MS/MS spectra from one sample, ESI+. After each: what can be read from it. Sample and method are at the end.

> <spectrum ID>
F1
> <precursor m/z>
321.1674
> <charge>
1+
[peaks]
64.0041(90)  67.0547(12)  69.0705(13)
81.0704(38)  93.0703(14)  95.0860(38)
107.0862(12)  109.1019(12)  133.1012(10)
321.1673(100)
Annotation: By mass alone: 107.0862 C8H11+, 95.0860 C7H11+, 93.0703 C7H9+, 81.0704 C6H9+, 69.0705 C5H9+, 67.0547 C5H7+. No formula scored well. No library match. Retention 6.8 min.

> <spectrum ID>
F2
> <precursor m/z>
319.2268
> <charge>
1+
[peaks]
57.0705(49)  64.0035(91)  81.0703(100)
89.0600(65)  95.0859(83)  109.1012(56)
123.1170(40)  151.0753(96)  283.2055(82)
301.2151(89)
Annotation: By mass alone: 123.1170 C9H15+, 109.1012 C8H13+, 95.0859 C7H11+, 89.0600 C4H9O2+, 81.0703 C6H9+. Commonly read as 89.0600 (polyethylene glycol unit), though other structures fit. No formula scored well. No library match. Retention 6.8 min.

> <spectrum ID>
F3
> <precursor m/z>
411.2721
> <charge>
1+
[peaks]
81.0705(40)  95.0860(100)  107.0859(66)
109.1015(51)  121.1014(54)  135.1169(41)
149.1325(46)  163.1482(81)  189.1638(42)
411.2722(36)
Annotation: By mass alone: 163.1482 C12H19+, 149.1325 C11H17+, 109.1015 C8H13+, 107.0859 C8H11+, 95.0860 C7H11+, 81.0705 C6H9+. No formula scored well. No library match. Retention 7.1 min.

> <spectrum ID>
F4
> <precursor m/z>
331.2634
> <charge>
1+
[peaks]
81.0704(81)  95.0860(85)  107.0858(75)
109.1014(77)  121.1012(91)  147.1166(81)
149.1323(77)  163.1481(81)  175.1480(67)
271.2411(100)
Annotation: By mass alone: 163.1481 C12H19+, 149.1323 C11H17+, 109.1014 C8H13+, 107.0858 C8H11+, 95.0860 C7H11+, 81.0704 C6H9+. No formula scored well. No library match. Retention 7.2 min.

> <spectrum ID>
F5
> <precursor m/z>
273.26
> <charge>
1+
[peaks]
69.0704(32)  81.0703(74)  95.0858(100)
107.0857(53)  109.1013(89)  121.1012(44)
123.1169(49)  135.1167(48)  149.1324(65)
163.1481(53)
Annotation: By mass alone: 81.0703 C6H9+, 69.0704 C5H9+. No formula scored well. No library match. Retention 7.4 min.

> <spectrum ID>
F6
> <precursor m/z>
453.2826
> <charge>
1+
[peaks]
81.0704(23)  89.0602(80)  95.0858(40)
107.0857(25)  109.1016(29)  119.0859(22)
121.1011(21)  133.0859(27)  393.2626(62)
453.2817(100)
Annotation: By mass alone: 119.0859 C9H11+, 109.1016 C8H13+, 107.0857 C8H11+, 95.0858 C7H11+, 89.0602 C4H9O2+, 81.0704 C6H9+. Commonly read as 89.0602 (polyethylene glycol unit), though other structures fit. No formula scored well. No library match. Retention 7.5 min.

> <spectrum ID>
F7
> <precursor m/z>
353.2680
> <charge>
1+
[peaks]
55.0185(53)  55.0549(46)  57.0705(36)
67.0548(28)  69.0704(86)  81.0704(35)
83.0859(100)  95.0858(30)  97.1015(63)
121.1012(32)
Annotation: By mass alone: 97.1015 C7H13+, 95.0858 C7H11+, 83.0859 C6H11+, 81.0704 C6H9+, 69.0704 C5H9+, 67.0548 C5H7+. No formula scored well. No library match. Retention 7.5 min.

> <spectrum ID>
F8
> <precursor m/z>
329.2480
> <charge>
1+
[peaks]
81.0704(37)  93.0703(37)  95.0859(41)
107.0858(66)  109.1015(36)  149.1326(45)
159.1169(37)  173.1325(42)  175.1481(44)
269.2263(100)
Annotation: By mass alone: 173.1325 C13H17+, 159.1169 C12H15+, 149.1326 C11H17+, 109.1015 C8H13+, 107.0858 C8H11+, 95.0859 C7H11+, 93.0703 C7H9+, 81.0704 C6H9+. No formula scored well. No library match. Retention 7.5 min.

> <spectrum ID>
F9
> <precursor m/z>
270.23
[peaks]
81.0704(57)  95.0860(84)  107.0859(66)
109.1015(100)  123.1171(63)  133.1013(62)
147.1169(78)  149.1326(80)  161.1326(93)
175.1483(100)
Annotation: No formula scored well. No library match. Retention 7.6 min.

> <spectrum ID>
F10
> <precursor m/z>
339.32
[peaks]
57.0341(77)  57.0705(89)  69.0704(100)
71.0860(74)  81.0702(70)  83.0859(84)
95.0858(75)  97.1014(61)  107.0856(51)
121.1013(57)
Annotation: By mass alone: 107.0856 C8H11+, 97.1014 C7H13+, 95.0858 C7H11+, 83.0859 C6H11+, 81.0702 C6H9+, 71.0860 C5H11+, 69.0704 C5H9+, 57.0341 C3H5O+. No formula scored well. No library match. Retention 7.6 min.

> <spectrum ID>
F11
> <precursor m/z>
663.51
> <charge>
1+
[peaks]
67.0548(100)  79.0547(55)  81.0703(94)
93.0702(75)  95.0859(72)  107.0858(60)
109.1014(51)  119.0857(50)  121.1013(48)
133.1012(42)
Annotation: By mass alone: 119.0857 C9H11+, 109.1014 C8H13+, 107.0858 C8H11+, 95.0859 C7H11+, 93.0702 C7H9+, 81.0703 C6H9+, 79.0547 C6H7+, 67.0548 C5H7+. No formula scored well. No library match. Retention 8.2 min.

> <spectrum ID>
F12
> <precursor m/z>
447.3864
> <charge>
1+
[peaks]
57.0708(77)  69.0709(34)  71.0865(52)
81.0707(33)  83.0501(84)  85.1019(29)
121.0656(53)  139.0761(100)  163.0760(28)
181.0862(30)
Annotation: By mass alone: 139.0761 C8H11O2+. No formula scored well. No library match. Retention 8.8 min.

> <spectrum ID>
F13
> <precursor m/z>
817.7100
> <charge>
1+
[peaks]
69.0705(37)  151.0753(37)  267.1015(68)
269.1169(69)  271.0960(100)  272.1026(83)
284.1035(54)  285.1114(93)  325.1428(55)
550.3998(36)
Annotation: By mass alone: 69.0705 C5H9+. No formula scored well. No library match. Retention 8.8 min.

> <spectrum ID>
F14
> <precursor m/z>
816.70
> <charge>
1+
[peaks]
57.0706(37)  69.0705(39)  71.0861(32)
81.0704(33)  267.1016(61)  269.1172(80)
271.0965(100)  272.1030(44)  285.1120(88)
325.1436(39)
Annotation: By mass alone: 81.0704 C6H9+, 71.0861 C5H11+. No formula scored well. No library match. Retention 8.8 min.

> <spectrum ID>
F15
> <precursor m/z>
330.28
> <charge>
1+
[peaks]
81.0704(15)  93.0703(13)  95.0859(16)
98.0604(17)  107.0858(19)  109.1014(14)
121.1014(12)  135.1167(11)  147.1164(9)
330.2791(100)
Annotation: By mass alone: 109.1014 C8H13+, 107.0858 C8H11+, 98.0604 C5H8NO+, 95.0859 C7H11+, 93.0703 C7H9+, 81.0704 C6H9+. No formula scored well. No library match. Retention 8.9 min.

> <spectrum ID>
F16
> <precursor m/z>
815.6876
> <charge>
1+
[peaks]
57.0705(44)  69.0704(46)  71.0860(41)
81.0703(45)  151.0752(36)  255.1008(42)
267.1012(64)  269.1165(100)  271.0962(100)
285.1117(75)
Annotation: By mass alone: 81.0703 C6H9+, 71.0860 C5H11+, 69.0704 C5H9+. No formula scored well. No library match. Retention 9.0 min.

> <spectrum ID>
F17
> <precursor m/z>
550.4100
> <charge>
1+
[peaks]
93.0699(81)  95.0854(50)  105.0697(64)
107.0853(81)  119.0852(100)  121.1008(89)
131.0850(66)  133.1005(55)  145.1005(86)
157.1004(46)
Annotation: By mass alone: 119.0852 C9H11+, 107.0853 C8H11+, 105.0697 C8H9+, 95.0854 C7H11+, 93.0699 C7H9+. No formula scored well. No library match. Retention 9.0 min.

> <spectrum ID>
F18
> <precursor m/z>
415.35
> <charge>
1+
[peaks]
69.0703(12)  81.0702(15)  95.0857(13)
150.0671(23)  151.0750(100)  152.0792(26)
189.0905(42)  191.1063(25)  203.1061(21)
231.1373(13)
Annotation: By mass alone: 95.0857 C7H11+, 81.0702 C6H9+, 69.0703 C5H9+. No formula scored well. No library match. Retention 9.0 min.

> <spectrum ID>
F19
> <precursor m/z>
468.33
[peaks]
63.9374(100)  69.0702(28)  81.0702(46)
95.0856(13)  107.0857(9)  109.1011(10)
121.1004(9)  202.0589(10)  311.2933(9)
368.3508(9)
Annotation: By mass alone: 109.1011 C8H13+, 107.0857 C8H11+, 95.0856 C7H11+, 81.0702 C6H9+, 69.0702 C5H9+. No formula scored well. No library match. Retention 9.6 min.

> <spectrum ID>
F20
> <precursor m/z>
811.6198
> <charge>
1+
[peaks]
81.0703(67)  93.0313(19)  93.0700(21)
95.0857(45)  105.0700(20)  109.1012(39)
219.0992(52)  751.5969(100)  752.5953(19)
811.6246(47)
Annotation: By mass alone: 109.1012 C8H13+, 105.0700 C8H9+, 95.0857 C7H11+, 93.0700 C7H9+, 81.0703 C6H9+. No formula scored well. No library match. Retention 10.2 min.

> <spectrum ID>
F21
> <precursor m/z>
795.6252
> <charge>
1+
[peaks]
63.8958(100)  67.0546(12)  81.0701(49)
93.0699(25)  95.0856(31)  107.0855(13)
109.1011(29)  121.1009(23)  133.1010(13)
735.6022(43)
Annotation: By mass alone: 109.1011 C8H13+, 107.0855 C8H11+, 95.0856 C7H11+, 93.0699 C7H9+, 81.0701 C6H9+, 67.0546 C5H7+. No formula scored well. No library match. Retention 10.2 min.

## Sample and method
Organism or sample type: Euphorbiaceae
Acquired on: Q-Exactive Plus
Preparation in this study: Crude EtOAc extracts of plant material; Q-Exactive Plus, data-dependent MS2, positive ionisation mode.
Setting: New Caledonia
Material: plant crude extract
Extract: ethyl acetate
Method: Q-Exactive Plus, ddMS2, positive mode
Data set: New Caledonian Euphorbiaceae part1
MassIVE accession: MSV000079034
